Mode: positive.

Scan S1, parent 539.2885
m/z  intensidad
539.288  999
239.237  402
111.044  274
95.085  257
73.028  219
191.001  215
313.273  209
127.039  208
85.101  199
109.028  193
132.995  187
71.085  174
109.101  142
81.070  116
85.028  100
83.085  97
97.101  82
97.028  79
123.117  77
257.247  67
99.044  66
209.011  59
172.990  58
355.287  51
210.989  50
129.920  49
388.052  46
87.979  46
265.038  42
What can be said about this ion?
Tentative composition C25H47O10S+. Retention time: 836 s.
Annotated peaks: 71.085: C5H11+; 73.028: C3H5O2+; 81.070: C6H9+; 83.085: C6H11+; 85.028: C4H5O2+; 85.101: C6H13+; 95.085: C7H11+; 97.028: C5H5O2+; 97.101: C7H13+; 99.044: C5H7O2+; 109.028: C6H5O2+; 109.101: C8H13+; 111.044: C6H7O2+; 123.117: C9H15+; 127.039: C6H7O3+; 132.995: C4H5O3S+; 172.990: C6H5O4S+; 191.001: C6H7O5S+; 209.011: C6H9O6S+; 239.237: C16H31O+; 257.247: C16H33O2+; 265.038: C9H13O7S+; 313.273: C19H37O3+; 539.288: C25H47O10S+ precursor

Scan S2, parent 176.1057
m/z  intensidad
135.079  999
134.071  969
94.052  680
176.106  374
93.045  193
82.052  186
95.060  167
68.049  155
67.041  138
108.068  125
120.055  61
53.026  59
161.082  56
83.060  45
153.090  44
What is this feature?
Fragments with one fitting formula: 161.082 C8H9N4+, 134.071 C7H8N3+, 120.055 C6H6N3+, 68.049 C4H6N+. No confident formula. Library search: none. Retention time: 837 s.

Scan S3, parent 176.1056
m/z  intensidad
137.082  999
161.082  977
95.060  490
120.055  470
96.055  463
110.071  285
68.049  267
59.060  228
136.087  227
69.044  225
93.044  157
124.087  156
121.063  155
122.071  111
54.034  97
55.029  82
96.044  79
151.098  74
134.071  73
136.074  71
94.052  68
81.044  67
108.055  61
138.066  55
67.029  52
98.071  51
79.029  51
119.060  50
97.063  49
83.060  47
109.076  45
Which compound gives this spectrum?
Fragments with one fitting formula: 161.082 C8H9N4+, 137.082 C6H9N4+, 136.087 C7H10N3+, 134.071 C7H8N3+, 122.071 C6H8N3+, 120.055 C6H6N3+, 110.071 C5H8N3+, 108.055 C5H6N3+, 96.044 C5H6NO+, 68.049 C4H6N+, 54.034 C3H4N+. Often a marker: 110.071 (histidine immonium); isomers are possible. No confident formula. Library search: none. Retention time: 839 s.

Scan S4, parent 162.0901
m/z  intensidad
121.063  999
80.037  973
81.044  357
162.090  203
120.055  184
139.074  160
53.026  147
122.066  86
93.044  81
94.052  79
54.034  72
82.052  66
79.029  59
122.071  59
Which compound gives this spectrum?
Fragments with one fitting formula: 122.071 C6H8N3+, 120.055 C6H6N3+, 93.044 C5H5N2+, 54.034 C3H4N+. No confident formula. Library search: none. Retention time: 840 s.

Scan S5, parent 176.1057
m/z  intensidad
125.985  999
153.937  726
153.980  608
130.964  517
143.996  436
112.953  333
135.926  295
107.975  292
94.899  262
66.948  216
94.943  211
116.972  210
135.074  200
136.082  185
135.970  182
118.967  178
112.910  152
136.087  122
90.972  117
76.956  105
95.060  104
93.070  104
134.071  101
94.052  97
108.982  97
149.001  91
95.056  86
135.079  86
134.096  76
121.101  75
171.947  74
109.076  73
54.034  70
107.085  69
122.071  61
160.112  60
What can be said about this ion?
Fragments with one fitting formula: 160.112 C11H14N+, 136.087 C7H10N3+, 134.096 C9H12N+, 134.071 C7H8N3+, 122.071 C6H8N3+, 121.101 C9H13+, 109.076 C6H9N2+, 107.085 C8H11+, 93.070 C7H9+, 54.034 C3H4N+. No confident formula. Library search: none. Retention time: 840 s.

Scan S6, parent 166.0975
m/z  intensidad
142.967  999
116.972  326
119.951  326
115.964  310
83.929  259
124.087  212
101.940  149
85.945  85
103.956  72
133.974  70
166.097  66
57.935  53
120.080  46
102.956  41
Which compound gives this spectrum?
Tentative composition C8H12N3O+. Some main peaks are unassigned, so the spectrum may be mixed. Retention time: 840 s.

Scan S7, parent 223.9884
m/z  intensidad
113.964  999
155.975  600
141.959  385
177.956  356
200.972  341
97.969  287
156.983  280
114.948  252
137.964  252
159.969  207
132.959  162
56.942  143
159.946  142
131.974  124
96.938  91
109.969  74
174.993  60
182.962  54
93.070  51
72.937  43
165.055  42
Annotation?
Likely inorganic or metal-containing ion. Retention time: 842 s.

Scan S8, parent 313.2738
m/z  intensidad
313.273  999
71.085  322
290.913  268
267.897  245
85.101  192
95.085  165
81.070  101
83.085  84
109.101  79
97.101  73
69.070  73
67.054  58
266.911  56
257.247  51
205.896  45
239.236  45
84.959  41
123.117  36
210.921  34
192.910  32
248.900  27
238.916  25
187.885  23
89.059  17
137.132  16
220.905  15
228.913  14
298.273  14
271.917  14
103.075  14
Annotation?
A weak lead: MG 16:0, C19H38O4, [M+H-H2O]+. Retention time: 843 s.
Annotated peaks: 67.054: C5H7+; 69.070: C5H9+; 71.085: C5H11+; 81.070: C6H9+; 83.085: C6H11+; 85.101: C6H13+; 95.085: C7H11+; 97.101: C7H13+; 103.075: C5H11O2+; 109.101: C8H13+; 123.117: C9H15+ (C10H22O3 lost); 137.132: C10H17+ (C9H20O3 lost); 239.236: C16H31O+ (C3H6O2 lost); 257.247: C16H33O2+ (C3H4O lost); 313.273: C19H37O3+ precursor

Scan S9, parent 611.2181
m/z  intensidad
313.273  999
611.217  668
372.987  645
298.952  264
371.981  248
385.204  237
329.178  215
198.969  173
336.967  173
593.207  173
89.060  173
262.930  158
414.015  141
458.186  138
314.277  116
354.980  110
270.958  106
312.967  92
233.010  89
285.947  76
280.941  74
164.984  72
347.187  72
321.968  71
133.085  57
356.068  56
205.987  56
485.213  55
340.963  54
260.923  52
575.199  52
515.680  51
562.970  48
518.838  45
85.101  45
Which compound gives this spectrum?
Mass differences fit H2O to 593.207. Fragments with one fitting formula: 133.085 C6H13O3+, 89.060 C4H9O2+. Often a marker: 89.060 (polyethylene glycol unit); isomers are possible. No confident formula. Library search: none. Retention time: 843 s.

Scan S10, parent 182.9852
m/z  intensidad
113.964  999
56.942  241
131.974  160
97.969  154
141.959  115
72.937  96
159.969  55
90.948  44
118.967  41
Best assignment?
Likely inorganic or metal-containing ion. Retention time: 844 s.

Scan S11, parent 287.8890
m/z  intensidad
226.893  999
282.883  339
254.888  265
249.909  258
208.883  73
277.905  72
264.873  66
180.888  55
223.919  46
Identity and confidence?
Likely inorganic or metal-containing ion. Retention time: 844 s.

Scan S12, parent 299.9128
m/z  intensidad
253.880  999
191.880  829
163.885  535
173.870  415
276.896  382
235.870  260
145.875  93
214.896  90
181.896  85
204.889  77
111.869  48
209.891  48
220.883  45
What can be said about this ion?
Likely inorganic or metal-containing ion. Retention time: 844 s.

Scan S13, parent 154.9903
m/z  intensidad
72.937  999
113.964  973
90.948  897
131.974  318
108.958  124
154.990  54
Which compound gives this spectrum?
Likely inorganic or metal-containing ion. Retention time: 845 s.

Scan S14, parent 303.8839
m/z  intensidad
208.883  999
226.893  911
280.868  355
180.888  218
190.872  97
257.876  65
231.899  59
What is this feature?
Likely inorganic or metal-containing ion. Retention time: 845 s.

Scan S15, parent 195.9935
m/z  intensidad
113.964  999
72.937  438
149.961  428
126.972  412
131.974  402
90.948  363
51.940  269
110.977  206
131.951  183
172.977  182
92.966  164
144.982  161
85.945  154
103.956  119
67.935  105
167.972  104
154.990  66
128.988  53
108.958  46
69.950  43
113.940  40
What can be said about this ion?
Likely inorganic or metal-containing ion. Retention time: 845 s.

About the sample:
Mass spectrometer: Orbitrap Fusion Lumos
Material: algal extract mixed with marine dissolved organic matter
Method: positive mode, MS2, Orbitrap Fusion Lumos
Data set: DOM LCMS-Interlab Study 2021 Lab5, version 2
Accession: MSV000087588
